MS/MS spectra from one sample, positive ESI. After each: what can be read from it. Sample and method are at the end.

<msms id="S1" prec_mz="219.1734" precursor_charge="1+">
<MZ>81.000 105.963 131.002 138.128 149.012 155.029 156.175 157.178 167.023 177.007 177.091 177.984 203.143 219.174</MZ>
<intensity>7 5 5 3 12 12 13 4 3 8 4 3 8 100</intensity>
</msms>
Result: Tentative composition C15H23O+. This ion alone may not settle the call. Retention time: 240 s.

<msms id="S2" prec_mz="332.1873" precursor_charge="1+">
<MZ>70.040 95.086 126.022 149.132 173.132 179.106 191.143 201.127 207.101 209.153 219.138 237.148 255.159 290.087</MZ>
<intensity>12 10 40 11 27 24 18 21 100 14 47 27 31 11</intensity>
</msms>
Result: Tentative composition C16H30NO4S+. A better scan would help confirm this. Confidence 0.87. Retention time: 246 s.
Peaks:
  95.086 C7H11+
  149.132 C11H17+
  173.132 C13H17+
  179.106 C11H15O2+
  191.143 C13H19O+
  201.127 C14H17O+
  209.153 C13H21O2+
  219.138 C14H19O2+
  237.148 C14H21O3+ (loss of C2H9NOS)
  255.159 C14H23O4+ (loss of C2H7NS)

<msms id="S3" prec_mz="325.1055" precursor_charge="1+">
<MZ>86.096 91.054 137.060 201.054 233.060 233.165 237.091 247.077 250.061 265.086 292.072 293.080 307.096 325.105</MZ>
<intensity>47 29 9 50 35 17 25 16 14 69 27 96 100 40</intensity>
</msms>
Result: Neutral losses: H2O to 307.096, CH4O to 293.080, C2H4O2 to 265.086. Low-mass fragments fit 137.060 C8H9O2+, 91.054 C7H7+, 86.096 C5H12N+. Often a marker: 91.054 (benzyl or tropylium), 86.096 (leucine or isoleucine immonium); isomers are possible. Retention time: 254 s.

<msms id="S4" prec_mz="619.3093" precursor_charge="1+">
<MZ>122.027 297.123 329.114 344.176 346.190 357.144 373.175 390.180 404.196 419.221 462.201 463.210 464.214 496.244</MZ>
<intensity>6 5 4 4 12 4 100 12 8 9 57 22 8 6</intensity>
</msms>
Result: Unknown. Retention time: 255 s.

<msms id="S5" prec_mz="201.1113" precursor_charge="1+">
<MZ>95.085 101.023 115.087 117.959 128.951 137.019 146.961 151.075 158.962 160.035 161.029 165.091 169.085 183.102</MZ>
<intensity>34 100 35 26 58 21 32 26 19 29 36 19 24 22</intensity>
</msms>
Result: Composition C10H17O4+; not identified further. Much of the strong signal is not assigned to this ion. Retention time: 258 s.

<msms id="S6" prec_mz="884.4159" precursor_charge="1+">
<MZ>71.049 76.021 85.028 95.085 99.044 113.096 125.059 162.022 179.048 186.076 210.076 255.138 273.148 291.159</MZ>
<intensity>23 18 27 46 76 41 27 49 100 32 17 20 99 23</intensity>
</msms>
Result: Low-mass fragments fit 125.059 C7H9O2+, 113.096 C7H13O+, 99.044 C5H7O2+, 95.085 C7H11+, 85.028 C4H5O2+, 71.049 C4H7O+. Retention time: 264 s.

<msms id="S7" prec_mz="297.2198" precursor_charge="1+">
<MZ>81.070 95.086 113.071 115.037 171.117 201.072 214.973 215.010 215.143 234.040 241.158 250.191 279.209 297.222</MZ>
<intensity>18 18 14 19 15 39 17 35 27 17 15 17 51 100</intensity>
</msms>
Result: Tentative composition C21H29O+. Retention time: 266 s.

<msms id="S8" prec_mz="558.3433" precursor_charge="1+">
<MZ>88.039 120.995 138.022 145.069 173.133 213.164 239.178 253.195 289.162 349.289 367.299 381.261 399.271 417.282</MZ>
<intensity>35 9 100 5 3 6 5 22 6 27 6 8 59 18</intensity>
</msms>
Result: Ranked ion formulas (unconfirmed): C29H52NO7S+ 0.85. The first would be C29H51NO7S as [M+H]+. Under C29H52NO7S+: peaks explained: 417.282 C26H41O2S+, 399.271 C26H39OS+, 381.261 C26H37S+, 367.299 C26H39O+, 349.289 C26H37+, 289.162 C18H25OS+, 253.195 C19H25+, 213.164 C16H21+, 145.069 C7H13OS+, 138.022 C3H8NO3S+, 120.995 C3H5O3S+, 88.039 C3H6NO2+. Retention time: 270 s.

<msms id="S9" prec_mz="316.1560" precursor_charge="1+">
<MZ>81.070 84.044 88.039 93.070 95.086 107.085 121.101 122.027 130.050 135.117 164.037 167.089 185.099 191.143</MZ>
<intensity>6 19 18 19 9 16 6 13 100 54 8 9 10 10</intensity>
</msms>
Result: Composition C15H26NO4S+; not identified further. A better scan would help confirm this. Confidence 0.93. Retention time: 274 s.
Peaks:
  81.070 C6H9+
  84.044 C4H6NO+
  88.039 C3H6NO2+
  93.070 C7H9+
  95.086 C7H11+
  107.085 C8H11+
  121.101 C9H13+
  122.027 C3H8NO2S+
  130.050 C5H8NO3+
  135.117 C10H15+
  164.037 C5H10NO3S+
  167.089 C10H15S+
  185.099 C10H17OS+
  191.143 C13H19O+

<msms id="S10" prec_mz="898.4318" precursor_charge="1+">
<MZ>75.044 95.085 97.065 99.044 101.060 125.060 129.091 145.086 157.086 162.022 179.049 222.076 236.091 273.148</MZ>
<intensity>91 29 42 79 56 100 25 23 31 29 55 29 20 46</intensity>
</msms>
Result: Low-mass fragments fit 157.086 C8H13O3+, 145.086 C7H13O3+, 129.091 C7H13O2+, 125.060 C7H9O2+, 101.060 C5H9O2+, 99.044 C5H7O2+, 97.065 C6H9O+, 95.085 C7H11+, 75.044 C3H7O2+. Retention time: 277 s.

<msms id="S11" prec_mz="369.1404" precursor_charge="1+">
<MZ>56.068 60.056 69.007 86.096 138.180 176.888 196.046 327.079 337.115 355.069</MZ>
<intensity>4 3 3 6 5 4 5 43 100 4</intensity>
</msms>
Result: Ion C18H22N2NaO5+, likely [M+Na]+ of C18H22N2O5; structure open. This ion alone may not settle the call. Confidence 0.85. Retention time: 282 s.
Peaks:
  86.096 C5H12N+
  337.115 C17H18N2NaO4+ (loss of CH4O)

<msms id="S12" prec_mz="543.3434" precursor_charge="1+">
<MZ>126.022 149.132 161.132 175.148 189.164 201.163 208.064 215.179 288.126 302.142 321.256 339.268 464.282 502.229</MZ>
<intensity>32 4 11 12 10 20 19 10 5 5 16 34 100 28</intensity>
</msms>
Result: Tentative composition C28H51N2O6S+. Confidence 0.68. Retention time: 306 s.
Peaks:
  126.022 C2H8NO3S+
  161.132 C12H17+
  175.148 C13H19+
  189.164 C14H21+
  201.163 C15H21+
  208.064 C7H14NO4S+
  215.179 C16H23+
  288.126 C13H22NO4S+
  302.142 C14H24NO4S+
  321.256 C16H37N2O2S+
  464.282 C26H42NO4S+ (loss of C2H9NO2)
Possible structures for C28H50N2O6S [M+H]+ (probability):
  CC(CCC(=O)NCCS(=O)(=O)O)C1CCC2C3C(O)CC4CC(NCCO)CCC4(C)C3CCC12C (in silico): 0.08
  CC(CCC(=O)NCCS(=O)(=O)O)C1CCC2C3C(OCCN)CC4CC(O)CCC4(C)C3CCC12C (in silico): 0.07
  other: 0.85

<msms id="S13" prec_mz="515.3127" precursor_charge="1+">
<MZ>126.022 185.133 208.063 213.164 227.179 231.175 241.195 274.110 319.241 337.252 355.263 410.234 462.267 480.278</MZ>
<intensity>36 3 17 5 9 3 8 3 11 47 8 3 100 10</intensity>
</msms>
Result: Tentative composition C26H47N2O6S+. Class: Steroids and steroid derivatives. Confidence 0.79. Retention time: 308 s.
Peaks:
  126.022 C2H8NO3S+
  208.063 C7H14NO4S+
  213.164 C16H21+
  227.179 C17H23+
  241.195 C18H25+
  355.263 C24H35O2+
  462.267 C26H40NO4S+ (loss of 2 H2O + NH3)
  480.278 C26H42NO5S+ (loss of H2O + NH3)

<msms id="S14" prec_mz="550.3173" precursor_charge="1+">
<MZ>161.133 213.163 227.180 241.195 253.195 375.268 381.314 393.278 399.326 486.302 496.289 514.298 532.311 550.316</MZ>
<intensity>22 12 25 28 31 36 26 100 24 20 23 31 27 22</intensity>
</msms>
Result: Tentative composition C30H48NO6S+. Confidence 0.80. Retention time: 319 s.
Peaks:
  161.133 C12H17+
  213.163 C16H21+
  227.180 C17H23+
  241.195 C18H25+
  253.195 C19H25+
  375.268 C27H35O+
  381.314 C27H41O+
  393.278 C27H37O2+
  399.326 C27H43O2+
  486.302 C29H44NO3S+ (loss of CH2O2 + H2O)
  496.289 C30H42NO3S+ (loss of 3 H2O)
  514.298 C30H44NO4S+ (loss of 2 H2O)
  532.311 C30H46NO5S+ (loss of H2O)
  550.316 precursor

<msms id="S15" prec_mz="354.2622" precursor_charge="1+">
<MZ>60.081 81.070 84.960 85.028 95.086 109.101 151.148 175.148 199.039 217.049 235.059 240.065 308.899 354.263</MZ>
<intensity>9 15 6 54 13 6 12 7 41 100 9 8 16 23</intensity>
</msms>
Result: Composition C20H36NO4+; not identified further. A better scan would help confirm this. Much of the strong signal is not assigned to this ion. Retention time: 319 s.

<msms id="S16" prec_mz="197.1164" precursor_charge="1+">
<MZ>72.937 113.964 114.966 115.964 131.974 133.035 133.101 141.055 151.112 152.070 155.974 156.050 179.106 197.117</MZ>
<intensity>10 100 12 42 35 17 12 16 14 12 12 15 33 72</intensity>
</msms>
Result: Composition C11H17O3+; not identified further. Much of the strong signal is not assigned to this ion. Retention time: 322 s.

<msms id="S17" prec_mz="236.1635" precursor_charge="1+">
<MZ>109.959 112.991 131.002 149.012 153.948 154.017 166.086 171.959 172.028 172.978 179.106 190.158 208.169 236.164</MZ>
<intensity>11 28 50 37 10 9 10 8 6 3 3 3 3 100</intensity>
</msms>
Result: Ion C14H22NO2+, likely [M+H]+ of C14H21NO2; structure open. Retention time: 325 s.

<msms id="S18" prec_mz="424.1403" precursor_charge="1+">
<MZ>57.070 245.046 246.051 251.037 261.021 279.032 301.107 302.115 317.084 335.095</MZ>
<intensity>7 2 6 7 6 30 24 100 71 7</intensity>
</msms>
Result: Ranked ion formulas (unconfirmed): C20H26NO7S+ 0.58; C22H23N3O4P+ 0.09. Under C20H26NO7S+: fragments: 335.095 C17H19O5S+, 317.084 C17H17O4S+, 301.107 C17H17O5+, 279.032 C13H11O5S+, 261.021 C13H9O4S+, 251.037 C12H11O4S+, 57.070 C4H9+. Retention time: 333 s.

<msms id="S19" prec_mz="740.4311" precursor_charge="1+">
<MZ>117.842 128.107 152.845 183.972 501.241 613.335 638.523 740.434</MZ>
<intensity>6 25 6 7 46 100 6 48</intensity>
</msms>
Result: [M+Na]+ of C40H63NO10; a weak lead is spinosyn B, CCC1CCCC(OC2CCC(NC)C(C)O2)C(C)C(=O)C2=CC3C(C=CC4CC(OC5OC(C)C(OC)C(OC)C5OC)CC43)C2CC(=O)O1 or something close to it. Class: Organooxygen compounds. Confidence 0.57. Retention time: 347 s.
Peaks:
  128.107 C7H14NO+
  183.972 C2H2NO9+
  740.434 precursor
Possible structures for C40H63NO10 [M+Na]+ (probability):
  spinosyn B, CCC1CCCC(OC2CCC(NC)C(C)O2)C(C)C(=O)C2=CC3C(C=CC4CC(OC5OC(C)C(OC)C(OC)C5OC)CC43)C2CC(=O)O1: 0.57
  CCC1CCCC(OC2CCC(N(C)C)CO2)C(C)C(=O)C2=CC3C(C=C(C)C4CC(OC5OC(C)C(OC)C(OC)C5O)CC43)C2CC(=O)O1: 0.09
  CCC1CCCC(OC2CCC(NC)C(C)O2)C(C)C(=O)C2=CC3C(C=C(C)C4CC(OC5OC(C)C(OC)C(O)C5OC)CC43)C2CC(=O)O1: 0.04
  other: 0.30

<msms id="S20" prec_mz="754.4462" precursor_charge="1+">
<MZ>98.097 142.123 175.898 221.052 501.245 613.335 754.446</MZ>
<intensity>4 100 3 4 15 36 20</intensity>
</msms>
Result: [M+Na]+ of C41H65NO10; a weak lead is Spinosyn L, CCC1CCCC(OC2CCC(N(C)C)C(C)O2)C(C)C(=O)C2=CC3C(C=C(C)C4CC(OC5OC(C)C(OC)C(O)C5OC)CC43)C2CC(=O)O1 or something close to it. Class: Organooxygen compounds. Confidence 0.52. Retention time: 351 s.
Peaks:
  142.123 C8H16NO+
  501.245 C26H38NaO8+
  754.446 precursor
Possible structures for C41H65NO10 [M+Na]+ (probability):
  Spinosyn A, CCC1CCCC(OC2CCC(N(C)C)C(C)O2)C(C)C(=O)C2=CC3C(C=CC4CC(OC5OC(C)C(OC)C(OC)C5OC)CC43)C2CC(=O)O1: 0.30
  Spinosyn L, CCC1CCCC(OC2CCC(N(C)C)C(C)O2)C(C)C(=O)C2=CC3C(C=C(C)C4CC(OC5OC(C)C(OC)C(O)C5OC)CC43)C2CC(=O)O1: 0.17
  CCC1CCCC(OC2CCC(N(C)C)C(C)O2)C(C)C(=O)C2=CC3C(C=CC4CC(OC5OC(C)C(OC)C(OC)C5CO)CC43)C2CC(=O)O1: 0.08
  CCNC1CCC(OC2CCCC(CC)OC(=O)CC3C(=CC4C3C=CC3CC(OC5OC(C)C(OC)C(OC)C5OC)CC34)C(=O)C2C)OC1C: 0.05
  other: 0.40

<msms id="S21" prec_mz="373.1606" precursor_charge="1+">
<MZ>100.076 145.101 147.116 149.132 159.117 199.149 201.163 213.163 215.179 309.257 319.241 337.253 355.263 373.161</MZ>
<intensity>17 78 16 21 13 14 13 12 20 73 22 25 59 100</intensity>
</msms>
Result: Tentative composition C19H26NaO6+. A better scan would help confirm this. Confidence 0.73. Retention time: 371 s.
Peaks:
  145.101 C11H13+
  147.116 C11H15+
  149.132 C11H17+
  159.117 C12H15+
  199.149 C15H19+
  201.163 C15H21+
  213.163 C16H21+
  215.179 C16H23+
  373.161 precursor

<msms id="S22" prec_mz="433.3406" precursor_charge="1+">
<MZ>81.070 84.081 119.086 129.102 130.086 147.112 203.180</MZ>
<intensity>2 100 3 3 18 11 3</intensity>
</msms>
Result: Probably FA 20:4 amide of lysine, C26H44N2O3, as [M+H]+. Confidence 0.89. Retention time: 382 s.
Peaks:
  84.081 C5H10N+
  130.086 C6H12NO2+
  147.112 C6H15N2O2+

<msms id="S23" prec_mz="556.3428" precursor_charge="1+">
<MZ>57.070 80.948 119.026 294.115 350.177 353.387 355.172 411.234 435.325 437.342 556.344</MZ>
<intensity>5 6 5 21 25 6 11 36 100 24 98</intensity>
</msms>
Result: Ranked ion formulas (unconfirmed): C33H50NO4S+ 0.22. Low-mass fragments fit 57.070 C4H9+. Retention time: 386 s.

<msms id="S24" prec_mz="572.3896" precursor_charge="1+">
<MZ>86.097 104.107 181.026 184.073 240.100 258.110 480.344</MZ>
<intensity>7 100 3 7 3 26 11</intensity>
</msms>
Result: Ranked ion formulas (unconfirmed): C27H59NO9P+ 0.40; C32H55NNaO6+ 0.09. Low-mass fragments fit 104.107 C5H14NO+, 86.097 C5H12N+. Often a marker: 104.107 (choline); isomers are possible. Retention time: 388 s.

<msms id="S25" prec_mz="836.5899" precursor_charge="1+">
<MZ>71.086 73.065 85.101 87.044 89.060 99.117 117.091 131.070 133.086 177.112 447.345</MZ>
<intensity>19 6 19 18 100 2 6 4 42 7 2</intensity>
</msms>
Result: [M+NH4]+ of C40H82O16; a weak lead is CCCCCCCCCCOCCOCCOCCOCCOCCOCCOCCOCCOCCOCCOCCOCCOCCOCCOCCO or something close to it. Class: Organooxygen compounds. Confidence 0.52. Retention time: 428 s.
Peaks:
  71.086 C5H11+
  73.065 C4H9O+
  85.101 C6H13+
  87.044 C4H7O2+
  89.060 C4H9O2+
  117.091 C6H13O2+
  133.086 C6H13O3+
  177.112 C8H17O4+
Possible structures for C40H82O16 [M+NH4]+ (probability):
  CCCCCCCCCCOCCOCCOCCOCCOCCOCCOCCOCCOCCOCCOCCOCCOCCOCCOCCO: 0.43
  other: 0.57

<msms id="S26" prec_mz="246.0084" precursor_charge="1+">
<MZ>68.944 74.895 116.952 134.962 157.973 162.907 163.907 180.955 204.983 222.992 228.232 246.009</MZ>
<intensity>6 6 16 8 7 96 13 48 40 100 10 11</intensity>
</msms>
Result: Likely inorganic or metal-containing ion. Confidence 0.80. Retention time: 444 s.

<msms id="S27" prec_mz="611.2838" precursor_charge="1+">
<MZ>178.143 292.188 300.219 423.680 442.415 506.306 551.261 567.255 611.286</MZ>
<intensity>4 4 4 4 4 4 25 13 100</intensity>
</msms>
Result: Composition C35H39N4O6+; not identified further. A better scan would help confirm this. Retention time: 451 s.

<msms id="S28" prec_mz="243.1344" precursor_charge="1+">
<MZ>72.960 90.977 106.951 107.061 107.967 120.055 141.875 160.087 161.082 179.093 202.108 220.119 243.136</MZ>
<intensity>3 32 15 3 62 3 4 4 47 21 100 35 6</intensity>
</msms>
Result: Composition C12H15N6+; not identified further. This ion alone may not settle the call. Retention time: 536 s.

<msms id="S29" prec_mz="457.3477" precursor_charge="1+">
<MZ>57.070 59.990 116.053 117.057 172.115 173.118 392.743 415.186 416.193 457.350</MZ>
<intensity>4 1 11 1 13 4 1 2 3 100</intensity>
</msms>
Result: Composition C24H50NaO6+; not identified further. This ion alone may not settle the call. Retention time: 539 s.

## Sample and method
Organism: Ursus arctos
Instrument: Q Exactive
Study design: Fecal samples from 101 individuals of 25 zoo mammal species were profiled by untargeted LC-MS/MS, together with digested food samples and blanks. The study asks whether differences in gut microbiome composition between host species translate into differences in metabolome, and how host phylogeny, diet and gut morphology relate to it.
Extract: 50% methanol
Method: LC-MS/MS, Q Exactive, DDA
Material: feces
Project: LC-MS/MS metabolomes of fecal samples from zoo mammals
